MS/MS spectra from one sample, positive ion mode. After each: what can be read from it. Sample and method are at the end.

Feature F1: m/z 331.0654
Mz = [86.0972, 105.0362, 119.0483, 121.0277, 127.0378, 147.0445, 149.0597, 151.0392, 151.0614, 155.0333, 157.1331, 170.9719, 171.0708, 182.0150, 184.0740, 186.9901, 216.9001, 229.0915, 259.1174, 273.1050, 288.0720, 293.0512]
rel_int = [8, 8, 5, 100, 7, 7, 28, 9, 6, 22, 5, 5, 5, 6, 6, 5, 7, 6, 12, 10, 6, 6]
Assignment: Mass differences fit C6H8O6 to 155.0333. Small ions: 151.0614 C6H7N4O+. No formula scored well. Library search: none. Eluted at 1.1 min.

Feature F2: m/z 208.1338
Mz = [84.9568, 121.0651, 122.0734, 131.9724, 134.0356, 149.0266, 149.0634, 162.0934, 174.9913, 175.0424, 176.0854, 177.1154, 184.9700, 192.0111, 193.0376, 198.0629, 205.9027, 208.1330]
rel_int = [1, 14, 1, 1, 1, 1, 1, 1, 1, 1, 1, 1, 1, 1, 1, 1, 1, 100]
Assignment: Small ions: 121.0651 C8H9O+. Tentative formulas, best first: C12H18NO2+ 0.25. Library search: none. Eluted at 1.6 min.

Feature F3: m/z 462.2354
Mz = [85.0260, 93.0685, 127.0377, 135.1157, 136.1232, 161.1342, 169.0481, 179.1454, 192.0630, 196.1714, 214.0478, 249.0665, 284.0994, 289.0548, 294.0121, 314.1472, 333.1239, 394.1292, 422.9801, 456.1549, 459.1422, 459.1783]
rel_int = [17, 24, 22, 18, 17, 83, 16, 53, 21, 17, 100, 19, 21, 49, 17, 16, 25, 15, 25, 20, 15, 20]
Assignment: Tentative composition C21H36NO10+. Eluted at 1.8 min.

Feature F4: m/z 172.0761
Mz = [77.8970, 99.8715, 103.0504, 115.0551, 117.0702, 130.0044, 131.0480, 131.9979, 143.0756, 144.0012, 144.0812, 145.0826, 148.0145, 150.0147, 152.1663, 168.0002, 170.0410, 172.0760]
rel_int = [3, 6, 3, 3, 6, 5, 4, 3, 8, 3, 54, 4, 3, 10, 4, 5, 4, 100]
ion = ["", "", "", "C9H7+", "C9H9+", "", "", "", "", "", "C10H10N+", "", "", "", "", "", "", "precursor"]
Assignment: Ion C11H10NO+, likely [M+H]+ of C11H9NO; structure open. Eluted at 1.8 min.

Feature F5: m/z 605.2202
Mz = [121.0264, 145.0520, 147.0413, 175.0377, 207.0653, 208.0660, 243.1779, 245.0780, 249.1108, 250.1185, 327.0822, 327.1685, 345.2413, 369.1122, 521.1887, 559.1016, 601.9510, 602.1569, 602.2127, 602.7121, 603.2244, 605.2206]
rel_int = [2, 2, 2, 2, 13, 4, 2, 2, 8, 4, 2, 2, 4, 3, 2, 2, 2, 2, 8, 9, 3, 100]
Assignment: Tentative composition C28H38NaO13+. This scan alone may not settle the call. Eluted at 2.2 min.

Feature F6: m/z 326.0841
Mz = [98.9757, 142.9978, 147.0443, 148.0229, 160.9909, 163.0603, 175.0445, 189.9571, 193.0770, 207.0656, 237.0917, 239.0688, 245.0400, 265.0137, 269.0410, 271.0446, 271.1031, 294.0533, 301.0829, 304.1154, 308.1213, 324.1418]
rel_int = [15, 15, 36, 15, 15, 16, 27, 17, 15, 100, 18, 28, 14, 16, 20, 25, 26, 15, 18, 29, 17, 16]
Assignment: Small ions: 163.0603 C6H11O5+, 142.9978 C5H3O5+. Often a marker: 163.0603 (hexose oxonium); isomers are possible. No formula scored well. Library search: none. Eluted at 2.2 min.

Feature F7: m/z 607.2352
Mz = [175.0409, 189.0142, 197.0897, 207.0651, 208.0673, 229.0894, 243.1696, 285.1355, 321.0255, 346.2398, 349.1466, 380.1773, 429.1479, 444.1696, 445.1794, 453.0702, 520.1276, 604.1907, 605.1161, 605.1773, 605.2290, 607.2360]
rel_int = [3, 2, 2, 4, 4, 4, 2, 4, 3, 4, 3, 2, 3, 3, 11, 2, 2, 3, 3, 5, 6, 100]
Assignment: Tentative composition C28H40NaO13+. This scan alone may not settle the call. Eluted at 2.2 min.

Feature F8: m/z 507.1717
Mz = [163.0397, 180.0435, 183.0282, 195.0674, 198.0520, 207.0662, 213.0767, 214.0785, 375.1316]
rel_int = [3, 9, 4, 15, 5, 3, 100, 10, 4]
ion = ["", "", "", "", "", "", "C10H13O5+", "", ""]
Assignment: Ion C21H31O14+, likely [M+H]+ of C21H30O14; structure open. Class: Organooxygen compounds. Eluted at 2.3 min.

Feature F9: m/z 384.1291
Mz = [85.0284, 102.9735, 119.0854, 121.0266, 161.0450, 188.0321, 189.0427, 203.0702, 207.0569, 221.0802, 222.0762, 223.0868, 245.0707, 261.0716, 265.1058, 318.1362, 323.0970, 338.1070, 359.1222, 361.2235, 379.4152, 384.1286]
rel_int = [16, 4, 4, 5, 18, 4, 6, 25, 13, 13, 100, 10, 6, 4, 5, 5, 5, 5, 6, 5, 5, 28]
ion = ["C4H5O2+", "", "C9H11+", "", "C6H9O5+", "", "", "C12H11O3+", "", "C12H13O4+", "C11H12NO4+", "", "", "", "", "", "", "", "", "", "", "precursor"]
Assignment: Tentative composition C17H22NO9+. Eluted at 2.3 min.

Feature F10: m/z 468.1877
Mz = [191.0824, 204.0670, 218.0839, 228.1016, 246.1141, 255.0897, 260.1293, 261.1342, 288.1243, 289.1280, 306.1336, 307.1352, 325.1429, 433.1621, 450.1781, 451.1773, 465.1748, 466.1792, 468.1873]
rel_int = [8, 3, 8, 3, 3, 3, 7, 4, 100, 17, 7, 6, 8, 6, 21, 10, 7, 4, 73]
ion = ["", "", "", "", "", "", "C15H18NO3+", "", "C16H18NO4+", "", "C16H20NO5+", "", "C20H21O4+", "", "C22H28NO9+", "", "", "", "precursor"]
Assignment: Ion C22H30NO10+, likely [M+H]+ of C22H29NO10; structure open. Eluted at 2.4 min.

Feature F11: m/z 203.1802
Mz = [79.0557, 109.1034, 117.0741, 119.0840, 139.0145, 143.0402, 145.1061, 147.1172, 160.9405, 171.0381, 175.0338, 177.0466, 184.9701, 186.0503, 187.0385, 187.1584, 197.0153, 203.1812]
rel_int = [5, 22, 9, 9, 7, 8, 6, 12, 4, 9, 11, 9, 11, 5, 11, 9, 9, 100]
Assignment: Ion formula C15H23+; adduct and structure open. This scan alone may not settle the call. Eluted at 2.4 min.

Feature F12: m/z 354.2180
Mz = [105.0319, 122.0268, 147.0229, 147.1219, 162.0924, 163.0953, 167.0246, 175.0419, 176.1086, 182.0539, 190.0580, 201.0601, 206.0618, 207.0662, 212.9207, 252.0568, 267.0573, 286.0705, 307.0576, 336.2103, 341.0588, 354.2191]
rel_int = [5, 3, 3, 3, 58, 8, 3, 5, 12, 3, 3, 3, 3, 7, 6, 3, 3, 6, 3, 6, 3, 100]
ion = ["", "", "", "", "C10H12NO+", "", "", "", "", "", "", "", "", "", "", "", "", "", "", "", "", "precursor"]
Assignment: Tentative composition C21H28N3O2+. Eluted at 2.6 min.
Possible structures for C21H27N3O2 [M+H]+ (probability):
- N-[4-(3-benzamidopropylamino)butyl]benzamide, O=C(NCCCCNCCCNC(=O)c1ccccc1)c1ccccc1, p=0.37
- N-[4-[3-aminopropyl(benzoyl)amino]butyl]benzamide, NCCCN(CCCCNC(=O)c1ccccc1)C(=O)c1ccccc1, p=0.09
- not listed, p=0.54

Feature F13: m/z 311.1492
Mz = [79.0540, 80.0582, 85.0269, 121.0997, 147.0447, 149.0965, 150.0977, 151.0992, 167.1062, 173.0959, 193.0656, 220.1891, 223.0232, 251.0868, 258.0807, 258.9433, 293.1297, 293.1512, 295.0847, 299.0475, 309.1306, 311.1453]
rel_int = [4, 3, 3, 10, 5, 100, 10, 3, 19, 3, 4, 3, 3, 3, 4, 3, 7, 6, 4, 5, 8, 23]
ion = ["", "", "", "", "C9H7O2+", "C10H13O+", "", "", "C10H15O2+", "", "", "", "", "", "", "", "", "", "", "", "", ""]
Assignment: Ion C16H23O6+, likely [M+H]+ of C16H22O6; structure open. Eluted at 2.7 min.

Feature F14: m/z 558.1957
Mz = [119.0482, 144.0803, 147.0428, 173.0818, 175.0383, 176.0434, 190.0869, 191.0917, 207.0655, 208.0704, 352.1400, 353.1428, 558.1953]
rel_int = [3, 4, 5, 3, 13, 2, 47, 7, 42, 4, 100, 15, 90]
ion = ["", "C10H10N+", "", "", "C10H7O3+", "", "C11H12NO2+", "", "C11H11O4+", "", "C17H22NO7+", "", "precursor"]
Assignment: Tentative composition C28H32NO11+. Eluted at 3.0 min.

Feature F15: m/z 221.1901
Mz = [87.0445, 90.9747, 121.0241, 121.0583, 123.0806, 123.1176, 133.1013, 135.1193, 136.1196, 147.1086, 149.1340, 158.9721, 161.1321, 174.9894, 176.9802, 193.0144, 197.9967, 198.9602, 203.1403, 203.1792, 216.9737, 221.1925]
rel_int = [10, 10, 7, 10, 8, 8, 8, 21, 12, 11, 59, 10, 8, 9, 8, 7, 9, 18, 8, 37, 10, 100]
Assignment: Mass differences fit H2O to 203.1792. Small ions: 161.1321 C12H17+, 133.1013 C10H13+, 123.1176 C9H15+, 123.0806 C8H11O+. No formula scored well. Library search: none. Eluted at 3.0 min.

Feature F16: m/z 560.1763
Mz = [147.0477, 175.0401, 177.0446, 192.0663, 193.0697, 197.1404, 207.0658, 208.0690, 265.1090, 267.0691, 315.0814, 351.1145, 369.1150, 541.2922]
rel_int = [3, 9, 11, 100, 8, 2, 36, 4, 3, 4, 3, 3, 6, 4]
ion = ["", "C10H7O3+", "", "C10H10NO3+", "", "", "C11H11O4+", "", "", "C7H16NaO9+", "", "", "C15H22NaO9+", ""]
Assignment: Tentative composition C25H31NNaO12+. This ion alone may not settle the call. Eluted at 3.2 min.

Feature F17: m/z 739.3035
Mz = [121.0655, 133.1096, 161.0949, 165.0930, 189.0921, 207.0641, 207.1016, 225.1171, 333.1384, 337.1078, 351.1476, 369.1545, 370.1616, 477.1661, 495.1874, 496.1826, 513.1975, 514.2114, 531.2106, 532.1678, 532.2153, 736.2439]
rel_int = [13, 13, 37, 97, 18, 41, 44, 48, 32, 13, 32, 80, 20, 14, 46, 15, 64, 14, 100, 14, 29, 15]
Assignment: Small ions: 121.0655 C8H9O+. No formula scored well. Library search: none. Eluted at 3.2 min.

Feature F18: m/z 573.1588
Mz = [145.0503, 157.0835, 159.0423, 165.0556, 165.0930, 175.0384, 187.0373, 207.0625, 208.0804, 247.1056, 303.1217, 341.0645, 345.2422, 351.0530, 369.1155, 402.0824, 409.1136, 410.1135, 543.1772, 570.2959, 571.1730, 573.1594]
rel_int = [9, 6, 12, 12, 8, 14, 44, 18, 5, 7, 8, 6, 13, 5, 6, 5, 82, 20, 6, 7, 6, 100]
ion = ["C6H9O4+", "C6H14NaO3+", "C8H8NaO2+", "C9H9O3+", "", "C10H7O3+", "C9H8NaO3+", "C9H12NaO4+", "", "", "C15H20NaO5+", "C16H14NaO7+", "", "C10H16NaO12+", "C15H22NaO9+", "", "C19H21O10+", "", "", "", "", "precursor"]
Assignment: Ion C26H30NaO13+, likely [M+Na]+ of C26H30O13; structure open. Eluted at 3.2 min.
Possible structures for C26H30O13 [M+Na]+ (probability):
- COC(=O)C1=COC(OC2OC(CO)C(O)C(O)C2O)C2C(CO)=CC(OC(=O)C=Cc3ccc(O)cc3)C12, p=0.20
- not listed, p=0.80

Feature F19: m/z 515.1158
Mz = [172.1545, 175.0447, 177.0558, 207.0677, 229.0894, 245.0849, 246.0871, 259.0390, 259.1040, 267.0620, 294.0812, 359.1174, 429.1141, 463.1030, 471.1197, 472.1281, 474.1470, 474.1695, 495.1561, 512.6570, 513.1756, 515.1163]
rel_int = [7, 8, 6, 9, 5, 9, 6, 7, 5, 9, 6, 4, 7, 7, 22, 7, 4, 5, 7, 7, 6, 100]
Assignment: Tentative composition C23H24NaO12+. This ion alone may not settle the call. Eluted at 3.7 min.

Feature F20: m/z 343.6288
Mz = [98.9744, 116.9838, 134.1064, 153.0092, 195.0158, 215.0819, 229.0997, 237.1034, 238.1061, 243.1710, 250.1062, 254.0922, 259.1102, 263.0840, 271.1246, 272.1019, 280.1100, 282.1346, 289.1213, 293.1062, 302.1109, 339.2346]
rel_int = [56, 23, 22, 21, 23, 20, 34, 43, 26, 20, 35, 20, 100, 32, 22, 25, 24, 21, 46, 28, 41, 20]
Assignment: No formula scored well. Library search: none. Eluted at 3.7 min.

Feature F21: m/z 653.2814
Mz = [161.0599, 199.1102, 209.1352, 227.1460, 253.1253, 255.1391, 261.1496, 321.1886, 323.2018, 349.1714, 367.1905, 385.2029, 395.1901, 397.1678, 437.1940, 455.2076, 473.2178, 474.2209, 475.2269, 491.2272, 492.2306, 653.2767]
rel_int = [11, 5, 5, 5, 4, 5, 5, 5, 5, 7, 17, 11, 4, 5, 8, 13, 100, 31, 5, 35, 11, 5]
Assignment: Mass differences fit C6H10O5 to 491.2272, C6H12O6 to 473.2178. No formula scored well. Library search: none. Eluted at 3.8 min.

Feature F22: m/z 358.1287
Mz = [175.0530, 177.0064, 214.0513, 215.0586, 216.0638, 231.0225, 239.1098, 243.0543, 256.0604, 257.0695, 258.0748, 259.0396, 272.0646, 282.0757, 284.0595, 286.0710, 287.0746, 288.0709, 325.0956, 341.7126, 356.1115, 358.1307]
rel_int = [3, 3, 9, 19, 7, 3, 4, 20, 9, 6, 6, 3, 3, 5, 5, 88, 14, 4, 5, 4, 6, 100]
ion = ["", "", "", "C12H9NO3+•", "", "", "", "", "C14H10NO4+", "", "", "", "", "C16H12NO4+", "", "C15H12NO5+", "", "", "", "", "", "precursor"]
Assignment: Ion C19H20NO6+, likely [M+H]+ of C19H19NO6; structure open. Class: Quinolines and derivatives. Eluted at 4.3 min.

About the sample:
Species: Citrus sinensis
MS platform: maXis 4G
Study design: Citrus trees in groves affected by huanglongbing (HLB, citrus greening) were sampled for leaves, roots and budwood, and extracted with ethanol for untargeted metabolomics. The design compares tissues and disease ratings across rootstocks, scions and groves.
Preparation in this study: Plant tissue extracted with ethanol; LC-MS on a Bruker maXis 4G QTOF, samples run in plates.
Strain: Parson Brown
Material: Roots
Hlb disease rating: 4
Health: Sick
Genotype: rootstock: Sour Orange
Dataset: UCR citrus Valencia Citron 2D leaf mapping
